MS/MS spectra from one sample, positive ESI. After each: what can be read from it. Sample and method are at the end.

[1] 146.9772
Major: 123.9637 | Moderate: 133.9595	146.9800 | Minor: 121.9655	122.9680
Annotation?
Reads as inorganic or metal-containing ion. RT 10.4 min.

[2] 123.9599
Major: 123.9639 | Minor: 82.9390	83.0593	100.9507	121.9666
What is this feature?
Reads as inorganic or metal-containing ion. RT 10.5 min.

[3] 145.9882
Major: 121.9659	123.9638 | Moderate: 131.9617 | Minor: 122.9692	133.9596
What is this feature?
Reads as inorganic or metal-containing ion. RT 10.5 min.

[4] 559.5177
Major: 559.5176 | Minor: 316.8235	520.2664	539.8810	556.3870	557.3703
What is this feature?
Best ion formula, uncertain: C34H68N2NaO2+. This ion alone may not settle the call. RT 10.5 min.

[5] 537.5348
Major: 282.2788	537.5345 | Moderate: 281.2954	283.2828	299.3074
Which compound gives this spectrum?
Tentatively N-[2-(hexadecanoylamino)ethyl]hexadecanamide, CCCCCCCCCCCCCCCC(=O)NCCNC(=O)CCCCCCCCCCCCCCC or a related isomer (C34H68N2O2, [M+H]+). Likely class: Fatty Acyls. RT 10.5 min.
Peak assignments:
  m/z 537.5345 precursor
  m/z 282.2788 C18H36NO+
  m/z 281.2954 C18H37N2+
Possible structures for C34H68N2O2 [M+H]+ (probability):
  68% N-[2-(hexadecanoylamino)ethyl]hexadecanamide, CCCCCCCCCCCCCCCC(=O)NCCNC(=O)CCCCCCCCCCCCCCC
  32% not listed

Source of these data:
Sample origin: Homo sapiens
Mass spectrometer: maXis
Study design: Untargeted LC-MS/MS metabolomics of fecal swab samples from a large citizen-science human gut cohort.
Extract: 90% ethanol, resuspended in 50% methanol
Material: feces
Clinical group: unhealthy (not otherwise specified)
Dataset: AmericanGut3K dataset
